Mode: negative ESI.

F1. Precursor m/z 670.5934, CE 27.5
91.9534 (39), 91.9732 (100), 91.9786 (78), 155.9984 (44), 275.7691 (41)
Likely inorganic or metal-containing ion. tR 1043 s.

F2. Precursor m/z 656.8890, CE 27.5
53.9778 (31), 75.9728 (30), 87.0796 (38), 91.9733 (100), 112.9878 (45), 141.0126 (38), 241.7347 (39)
Likely inorganic or metal-containing ion. tR 1104 s.

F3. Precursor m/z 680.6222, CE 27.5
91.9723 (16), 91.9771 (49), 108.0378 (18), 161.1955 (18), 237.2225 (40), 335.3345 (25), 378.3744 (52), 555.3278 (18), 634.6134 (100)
Likely inorganic or metal-containing ion. tR 1041 s.

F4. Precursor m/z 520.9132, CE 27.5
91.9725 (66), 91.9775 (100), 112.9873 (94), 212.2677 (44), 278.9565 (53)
Likely inorganic or metal-containing ion. tR 1098 s.

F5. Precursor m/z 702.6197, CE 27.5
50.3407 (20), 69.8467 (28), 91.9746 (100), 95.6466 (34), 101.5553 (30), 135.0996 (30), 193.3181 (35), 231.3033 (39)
Ion formula C42H85ClNO4-; adduct and structure open. This ion alone may not settle the call. Much of the strong signal is not assigned to this ion. tR 1041 s.

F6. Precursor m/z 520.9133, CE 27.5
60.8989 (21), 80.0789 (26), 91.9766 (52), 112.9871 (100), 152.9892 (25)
Likely inorganic or metal-containing ion. tR 1119 s.

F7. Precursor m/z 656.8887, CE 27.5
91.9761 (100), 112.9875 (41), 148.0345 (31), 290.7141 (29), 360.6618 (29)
Likely inorganic or metal-containing ion. tR 1028 s.

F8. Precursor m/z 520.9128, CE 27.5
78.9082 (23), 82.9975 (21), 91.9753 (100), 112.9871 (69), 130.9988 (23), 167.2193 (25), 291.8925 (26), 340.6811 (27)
Likely inorganic or metal-containing ion. tR 1076 s.

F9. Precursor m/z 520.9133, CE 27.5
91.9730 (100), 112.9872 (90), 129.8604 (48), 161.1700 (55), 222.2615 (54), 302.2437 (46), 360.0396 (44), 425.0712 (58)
Likely inorganic or metal-containing ion. This scan alone may not settle the call. tR 1139 s.

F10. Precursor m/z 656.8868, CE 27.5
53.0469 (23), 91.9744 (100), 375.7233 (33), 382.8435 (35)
Likely inorganic or metal-containing ion. tR 1079 s.

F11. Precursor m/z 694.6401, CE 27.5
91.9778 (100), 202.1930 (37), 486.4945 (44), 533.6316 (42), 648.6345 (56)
Likely inorganic or metal-containing ion. tR 1088 s.

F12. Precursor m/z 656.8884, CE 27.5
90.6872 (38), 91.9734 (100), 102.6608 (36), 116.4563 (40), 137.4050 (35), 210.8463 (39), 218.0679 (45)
Likely inorganic or metal-containing ion. This scan alone may not settle the call. tR 1049 s.

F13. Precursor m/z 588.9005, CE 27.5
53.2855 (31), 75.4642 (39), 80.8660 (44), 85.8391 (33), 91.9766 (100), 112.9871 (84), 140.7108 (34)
Likely inorganic or metal-containing ion. This scan alone may not settle the call. tR 1026 s.

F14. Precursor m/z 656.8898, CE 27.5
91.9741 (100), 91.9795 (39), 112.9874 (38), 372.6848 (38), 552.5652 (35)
Likely inorganic or metal-containing ion. tR 1146 s.

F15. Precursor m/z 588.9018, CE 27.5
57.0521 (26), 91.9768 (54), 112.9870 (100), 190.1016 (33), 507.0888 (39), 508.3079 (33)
Likely inorganic or metal-containing ion. This scan alone may not settle the call. tR 1134 s.

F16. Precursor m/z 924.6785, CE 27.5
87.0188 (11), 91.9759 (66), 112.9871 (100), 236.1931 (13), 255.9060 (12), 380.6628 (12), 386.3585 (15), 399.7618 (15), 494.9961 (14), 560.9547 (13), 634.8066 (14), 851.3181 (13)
Likely the lipid HexCer 42:1;O2 (C48H93NO8, [M+CF3COO]-). This ion alone may not settle the call. tR 1018 s.
Peak assignments: 112.9871 = C2F3O2-

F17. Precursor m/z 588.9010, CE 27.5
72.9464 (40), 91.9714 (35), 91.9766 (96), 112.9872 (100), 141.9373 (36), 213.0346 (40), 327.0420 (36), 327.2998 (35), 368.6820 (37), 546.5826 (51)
Likely inorganic or metal-containing ion. tR 1091 s.

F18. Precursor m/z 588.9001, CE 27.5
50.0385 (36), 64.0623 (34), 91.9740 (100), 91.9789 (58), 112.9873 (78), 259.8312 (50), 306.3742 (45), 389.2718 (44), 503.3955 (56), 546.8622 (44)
Likely inorganic or metal-containing ion. This scan alone may not settle the call. tR 1048 s.

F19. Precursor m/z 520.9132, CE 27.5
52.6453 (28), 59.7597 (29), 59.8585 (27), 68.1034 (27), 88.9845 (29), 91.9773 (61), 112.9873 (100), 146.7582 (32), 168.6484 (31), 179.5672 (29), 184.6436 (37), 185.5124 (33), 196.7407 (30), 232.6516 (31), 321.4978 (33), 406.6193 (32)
Likely inorganic or metal-containing ion. This scan alone may not settle the call. tR 1055 s.

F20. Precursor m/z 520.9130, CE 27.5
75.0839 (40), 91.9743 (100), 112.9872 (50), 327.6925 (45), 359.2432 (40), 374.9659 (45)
Likely inorganic or metal-containing ion. tR 1034 s.

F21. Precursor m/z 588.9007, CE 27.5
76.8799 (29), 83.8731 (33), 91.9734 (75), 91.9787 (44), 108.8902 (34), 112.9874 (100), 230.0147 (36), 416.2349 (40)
Likely inorganic or metal-containing ion. tR 1113 s.

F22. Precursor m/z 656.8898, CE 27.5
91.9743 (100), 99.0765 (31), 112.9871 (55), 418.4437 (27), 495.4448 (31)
Likely inorganic or metal-containing ion. This scan alone may not settle the call. tR 1125 s.

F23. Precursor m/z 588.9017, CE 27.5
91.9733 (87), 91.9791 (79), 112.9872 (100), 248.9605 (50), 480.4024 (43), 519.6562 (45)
Likely inorganic or metal-containing ion. This scan alone may not settle the call. tR 1069 s.

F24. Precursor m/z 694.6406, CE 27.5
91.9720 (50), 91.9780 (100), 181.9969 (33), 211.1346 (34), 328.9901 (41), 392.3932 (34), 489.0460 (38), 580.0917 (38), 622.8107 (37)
Ion formula C43H84NO5-; adduct and structure open. This scan alone may not settle the call. Much of the strong signal is not assigned to this ion. tR 1068 s.

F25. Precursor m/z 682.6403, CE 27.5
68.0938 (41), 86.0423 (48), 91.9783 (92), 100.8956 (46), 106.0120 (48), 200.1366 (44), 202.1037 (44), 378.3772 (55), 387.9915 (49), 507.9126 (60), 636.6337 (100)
Tentative composition C42H84NO5-. This ion alone may not settle the call. Much of the strong signal is not assigned to this ion. tR 1068 s.

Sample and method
MS platform: Thermo Q Exactive Orbitrap
Sample: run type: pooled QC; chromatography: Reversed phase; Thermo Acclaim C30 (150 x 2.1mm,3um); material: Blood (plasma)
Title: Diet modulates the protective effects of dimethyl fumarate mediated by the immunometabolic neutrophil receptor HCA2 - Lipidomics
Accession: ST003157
